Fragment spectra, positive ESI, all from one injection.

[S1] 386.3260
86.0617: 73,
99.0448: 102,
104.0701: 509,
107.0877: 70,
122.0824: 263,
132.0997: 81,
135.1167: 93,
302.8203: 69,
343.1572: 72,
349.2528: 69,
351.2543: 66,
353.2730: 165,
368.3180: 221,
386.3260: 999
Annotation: The ion is C22H44NO4+. Elutes at 373 s.

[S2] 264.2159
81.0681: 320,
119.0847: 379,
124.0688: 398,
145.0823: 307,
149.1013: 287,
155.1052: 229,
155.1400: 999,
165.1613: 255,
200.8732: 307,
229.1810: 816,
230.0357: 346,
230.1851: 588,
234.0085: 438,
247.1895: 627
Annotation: Ion formula probably C13H30NO4+. Much of the strong signal is not assigned to this ion. Elutes at 316 s.

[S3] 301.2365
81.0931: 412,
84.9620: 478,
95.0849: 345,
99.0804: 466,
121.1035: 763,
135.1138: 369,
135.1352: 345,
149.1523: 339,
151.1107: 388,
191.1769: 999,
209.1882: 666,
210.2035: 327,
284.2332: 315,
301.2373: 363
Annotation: The ion is C17H33O4+. A better scan would help confirm this. Much of the strong signal is not assigned to this ion. Elutes at 374 s.

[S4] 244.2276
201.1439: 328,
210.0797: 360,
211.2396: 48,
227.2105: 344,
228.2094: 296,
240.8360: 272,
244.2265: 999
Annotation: Ion formula probably C14H30NO2+. Elutes at 333 s.

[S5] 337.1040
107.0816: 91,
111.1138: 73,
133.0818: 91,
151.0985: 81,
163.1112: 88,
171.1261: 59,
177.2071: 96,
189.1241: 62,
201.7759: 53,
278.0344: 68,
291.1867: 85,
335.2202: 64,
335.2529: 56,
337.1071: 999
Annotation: Ion formula probably C18H18NaO5+. Another ion of the same compound would help confirm this. Elutes at 332 s.

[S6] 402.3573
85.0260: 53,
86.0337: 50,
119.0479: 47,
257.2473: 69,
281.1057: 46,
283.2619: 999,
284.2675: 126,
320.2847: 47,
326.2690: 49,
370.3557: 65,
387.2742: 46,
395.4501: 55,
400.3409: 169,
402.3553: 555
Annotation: Ion formula probably C23H48NO4+. Elutes at 379 s.
Peak assignments: 119.0479 C8H7O+; 257.2473 C16H33O2+; 283.2619 C18H35O2+; 402.3553 precursor

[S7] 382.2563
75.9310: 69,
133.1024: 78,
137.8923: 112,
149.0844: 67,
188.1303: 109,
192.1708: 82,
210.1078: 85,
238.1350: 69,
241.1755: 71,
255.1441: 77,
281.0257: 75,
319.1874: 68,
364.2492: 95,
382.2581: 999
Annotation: The ion is C19H37NNaO5+. Another ion of the same compound would help confirm this. Elutes at 352 s.

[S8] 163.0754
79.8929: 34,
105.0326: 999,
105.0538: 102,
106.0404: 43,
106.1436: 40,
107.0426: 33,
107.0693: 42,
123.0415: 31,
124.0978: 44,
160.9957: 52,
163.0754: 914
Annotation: The ion is C10H11O2+. A better scan would help confirm this. Elutes at 379 s.
Possible structures for C10H10O2 [M+H]+ (probability): Benzoylacetone, CC(=O)CC(=O)c1ccccc1 (0.37); Allyl benzoate, C=CCOC(=O)c1ccccc1 (0.16); none of these (0.47)
Peak assignments: 105.0326 C7H5O+ (loss of C3H6O); 163.0754 precursor

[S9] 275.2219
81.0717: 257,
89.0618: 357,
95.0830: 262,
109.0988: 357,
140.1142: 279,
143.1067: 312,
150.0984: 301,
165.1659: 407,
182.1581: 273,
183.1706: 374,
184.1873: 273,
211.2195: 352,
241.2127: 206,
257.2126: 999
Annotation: Likely the lipid MG 12:0 (C15H30O4, [M+H]+). Much of the strong signal is not assigned to this ion. Elutes at 354 s.

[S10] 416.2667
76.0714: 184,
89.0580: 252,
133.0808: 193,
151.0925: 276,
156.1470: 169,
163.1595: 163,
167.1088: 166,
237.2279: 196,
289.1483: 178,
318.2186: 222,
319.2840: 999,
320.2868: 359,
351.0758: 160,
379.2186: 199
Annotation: The ion is C18H42NO7S+. A better scan would help confirm this. Much of the strong signal is not assigned to this ion. Elutes at 379 s.

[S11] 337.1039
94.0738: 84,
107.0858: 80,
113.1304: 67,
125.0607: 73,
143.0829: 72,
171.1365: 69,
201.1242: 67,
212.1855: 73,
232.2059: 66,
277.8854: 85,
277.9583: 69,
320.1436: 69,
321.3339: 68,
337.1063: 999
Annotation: Ion formula probably C18H18NaO5+. Another ion of the same compound would help confirm this. Elutes at 342 s.

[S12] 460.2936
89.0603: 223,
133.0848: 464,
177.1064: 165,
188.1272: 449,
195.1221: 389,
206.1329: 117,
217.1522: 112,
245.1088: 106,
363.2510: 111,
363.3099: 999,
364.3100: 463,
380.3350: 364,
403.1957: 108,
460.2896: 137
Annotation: The ion is C20H46NO8S+. Class: Organic sulfuric acids and derivatives. A better scan would help confirm this. Elutes at 381 s.
Peak assignments: 89.0603 C4H9O2+; 133.0848 C6H13O3+; 188.1272 C9H18NO3+; 195.1221 C8H19O5+; 363.3099 C20H43O5+ (loss of H3NO3S); 460.2896 precursor

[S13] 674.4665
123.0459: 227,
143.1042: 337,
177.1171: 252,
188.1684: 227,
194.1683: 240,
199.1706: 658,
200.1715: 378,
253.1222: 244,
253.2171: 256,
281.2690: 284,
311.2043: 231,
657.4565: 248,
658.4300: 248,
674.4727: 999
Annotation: The ion is C32H68NO13+. A better scan would help confirm this. Elutes at 352 s.

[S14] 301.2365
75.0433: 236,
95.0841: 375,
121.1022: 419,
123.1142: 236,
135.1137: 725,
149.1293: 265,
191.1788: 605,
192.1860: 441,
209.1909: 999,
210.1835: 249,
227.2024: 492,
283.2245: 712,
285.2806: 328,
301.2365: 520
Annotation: Likely the lipid MG 14:1 (C17H32O4, [M+H]+). Elutes at 377 s.

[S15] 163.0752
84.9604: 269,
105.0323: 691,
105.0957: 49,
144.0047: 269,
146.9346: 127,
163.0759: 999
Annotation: C10H11O2+; most likely C10H10O2 as [M+H]+. No structure assigned. Elutes at 367 s.
Possible structures for C10H10O2 [M+H]+ (probability): 1-(7-methoxycyclohepta-1,3,4,6-tetraen-1-yl)ethanone, COC1=CC=C=CC=C1C(C)=O (0.28); Benzoylacetone, CC(=O)CC(=O)c1ccccc1 (0.11); Allyl benzoate, C=CCOC(=O)c1ccccc1 (0.08); none of these (0.53)
Peak assignments: 105.0323 C7H5O+ (loss of C3H6O); 163.0759 precursor

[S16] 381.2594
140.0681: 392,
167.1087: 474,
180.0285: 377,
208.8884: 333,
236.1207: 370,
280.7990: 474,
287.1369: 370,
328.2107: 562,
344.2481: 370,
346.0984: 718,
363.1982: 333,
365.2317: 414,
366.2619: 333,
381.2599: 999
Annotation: Ion formula probably C20H38NaO5+. Another ion of the same compound would help confirm this. Much of the strong signal is not assigned to this ion. Elutes at 317 s.

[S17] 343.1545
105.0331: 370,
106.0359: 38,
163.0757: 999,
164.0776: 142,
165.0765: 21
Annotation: Tentatively Di(propylene glycol) dibenzoate, CC(COCC(C)OC(=O)c1ccccc1)OC(=O)c1ccccc1 (C20H22O5, [M+H]+). Class: Benzene and substituted derivatives. Elutes at 379 s.
Possible structures for C20H22O5 [M+H]+ (probability): Di(propylene glycol) dibenzoate, CC(COCC(C)OC(=O)c1ccccc1)OC(=O)c1ccccc1 (0.61); 2-(2-benzoyloxypropoxy)propyl benzoate, CC(COC(=O)c1ccccc1)OCC(C)OC(=O)c1ccccc1 (0.11); 3-(3-benzoyloxypropoxy)propyl benzoate, O=C(OCCCOCCCOC(=O)c1ccccc1)c1ccccc1 (0.10); 2-(1-benzoyloxypropan-2-yloxy)propyl benzoate, CC(COC(=O)c1ccccc1)OC(C)COC(=O)c1ccccc1 (0.09); none of these (0.09)
Peak assignments: 105.0331 C7H5O+; 163.0757 C10H11O2+

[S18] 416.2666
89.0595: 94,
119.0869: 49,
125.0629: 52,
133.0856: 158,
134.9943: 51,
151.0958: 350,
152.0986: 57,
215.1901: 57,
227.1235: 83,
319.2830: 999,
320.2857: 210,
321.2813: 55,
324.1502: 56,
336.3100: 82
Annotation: Tentatively 2-[2-(2-dodecoxyethoxy)ethoxy]ethyl hydrogen sulfate, CCCCCCCCCCCCOCCOCCOCCOS(=O)(=O)O or a related isomer (C18H38O7S, [M+NH4]+). Elutes at 378 s.
Possible structures for C18H38O7S [M+NH4]+ (probability): 2-[2-(2-dodecoxyethoxy)ethoxy]ethyl hydrogen sulfate, CCCCCCCCCCCCOCCOCCOCCOS(=O)(=O)O (0.57); none of these (0.43)
Peak assignments: 89.0595 C4H9O2+; 133.0856 C6H13O3+; 151.0958 C6H15O4+; 319.2830 C18H39O4+ (loss of H3NO3S)

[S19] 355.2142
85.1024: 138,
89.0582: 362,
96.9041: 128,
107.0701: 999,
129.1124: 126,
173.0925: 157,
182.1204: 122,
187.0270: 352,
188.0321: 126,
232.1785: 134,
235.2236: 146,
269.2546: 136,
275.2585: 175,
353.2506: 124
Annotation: [M+H]+ of C16H34O6S; probably 2-(2-dodecoxyethoxy)ethyl hydrogen sulfate, CCCCCCCCCCCCOCCOCCOS(=O)(=O)O or a near isomer. Class: Organic sulfuric acids and derivatives. A better scan would help confirm this. Elutes at 372 s.
Possible structures for C16H34O6S [M+H]+ (probability): 2-(2-dodecoxyethoxy)ethyl hydrogen sulfate, CCCCCCCCCCCCOCCOCCOS(=O)(=O)O (0.71); none of these (0.29)
Peak assignments: 85.1024 C6H13+; 89.0582 C4H9O2+; 107.0701 C4H11O3+; 187.0270 C4H11O6S+; 275.2585 C16H35O3+ (loss of SO3)

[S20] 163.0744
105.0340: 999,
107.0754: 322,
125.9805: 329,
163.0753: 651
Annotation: Ion formula probably C10H11O2+. May be an in-source fragment. Elutes at 374 s.
Peak assignments: 105.0340 C7H5O+ (loss of C3H6O); 163.0753 precursor

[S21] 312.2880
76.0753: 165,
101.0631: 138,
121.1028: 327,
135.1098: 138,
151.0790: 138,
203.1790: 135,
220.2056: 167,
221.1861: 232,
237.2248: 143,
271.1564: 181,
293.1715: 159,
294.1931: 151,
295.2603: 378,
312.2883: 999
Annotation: Ion formula probably C19H38NO2+. Much of the strong signal is not assigned to this ion. Elutes at 362 s.

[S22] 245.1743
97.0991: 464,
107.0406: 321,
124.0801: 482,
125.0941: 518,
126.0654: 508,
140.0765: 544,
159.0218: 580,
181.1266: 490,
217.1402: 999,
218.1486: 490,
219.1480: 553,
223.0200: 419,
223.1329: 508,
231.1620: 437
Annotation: The ion is C13H25O4+. A better scan would help confirm this. Much of the strong signal is not assigned to this ion. Elutes at 354 s.

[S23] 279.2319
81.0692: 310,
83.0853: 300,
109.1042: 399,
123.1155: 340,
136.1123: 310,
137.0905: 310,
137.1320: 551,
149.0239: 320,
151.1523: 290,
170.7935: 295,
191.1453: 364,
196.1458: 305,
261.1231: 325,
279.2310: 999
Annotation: Ion formula probably C18H31O2+. Much of the strong signal is not assigned to this ion. Elutes at 366 s.

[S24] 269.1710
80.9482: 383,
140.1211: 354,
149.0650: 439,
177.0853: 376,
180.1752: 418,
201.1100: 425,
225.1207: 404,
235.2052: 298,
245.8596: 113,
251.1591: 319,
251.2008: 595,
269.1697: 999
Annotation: Ion formula probably C13H26NaO4+. Another ion of the same compound would help confirm this. Much of the strong signal is not assigned to this ion. Elutes at 317 s.

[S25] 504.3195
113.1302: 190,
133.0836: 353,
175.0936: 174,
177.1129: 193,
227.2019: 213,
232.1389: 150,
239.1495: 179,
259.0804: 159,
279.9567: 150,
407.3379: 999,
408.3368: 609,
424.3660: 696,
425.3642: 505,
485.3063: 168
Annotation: Ion formula probably C22H50NO9S+. A better scan would help confirm this. Elutes at 382 s.

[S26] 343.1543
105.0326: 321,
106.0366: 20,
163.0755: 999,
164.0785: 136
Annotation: Tentatively Di(propylene glycol) dibenzoate, CC(COCC(C)OC(=O)c1ccccc1)OC(=O)c1ccccc1 (C20H22O5, [M+H]+). Class: Benzene and substituted derivatives. Elutes at 377 s.
Possible structures for C20H22O5 [M+H]+ (probability): Di(propylene glycol) dibenzoate, CC(COCC(C)OC(=O)c1ccccc1)OC(=O)c1ccccc1 (0.61); 2-(2-benzoyloxypropoxy)propyl benzoate, CC(COC(=O)c1ccccc1)OCC(C)OC(=O)c1ccccc1 (0.11); 3-(3-benzoyloxypropoxy)propyl benzoate, O=C(OCCCOCCCOC(=O)c1ccccc1)c1ccccc1 (0.10); 2-(1-benzoyloxypropan-2-yloxy)propyl benzoate, CC(COC(=O)c1ccccc1)OC(C)COC(=O)c1ccccc1 (0.09); none of these (0.09)
Peak assignments: 105.0326 C7H5O+; 163.0755 C10H11O2+

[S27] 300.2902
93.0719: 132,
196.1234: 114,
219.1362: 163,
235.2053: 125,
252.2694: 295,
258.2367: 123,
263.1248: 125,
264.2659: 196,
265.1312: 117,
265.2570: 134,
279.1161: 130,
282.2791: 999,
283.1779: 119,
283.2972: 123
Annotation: The ion is C18H38NO2+. Elutes at 343 s.

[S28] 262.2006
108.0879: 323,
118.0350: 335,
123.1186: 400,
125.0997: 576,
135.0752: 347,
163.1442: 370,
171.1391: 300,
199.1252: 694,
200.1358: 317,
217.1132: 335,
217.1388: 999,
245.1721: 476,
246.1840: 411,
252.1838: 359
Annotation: The ion is C13H28NO4+. A better scan would help confirm this. Much of the strong signal is not assigned to this ion. Elutes at 353 s.

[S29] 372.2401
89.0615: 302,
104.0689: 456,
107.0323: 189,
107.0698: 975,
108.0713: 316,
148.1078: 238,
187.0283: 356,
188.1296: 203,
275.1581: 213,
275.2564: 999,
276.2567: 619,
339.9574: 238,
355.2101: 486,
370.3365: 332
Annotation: The ion is C16H38NO6S+. A better scan would help confirm this. Elutes at 371 s.

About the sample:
Species: Homo sapiens
Mass spectrometer: maXis
Study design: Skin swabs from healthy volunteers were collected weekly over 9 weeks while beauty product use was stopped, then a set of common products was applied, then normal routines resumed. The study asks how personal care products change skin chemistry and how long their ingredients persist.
Sample: treatment: personal products resumed; time: week 9; material: skin swab, Face; method: C18 positive ESI, maXis Q-TOF; clinical group: healthy
Data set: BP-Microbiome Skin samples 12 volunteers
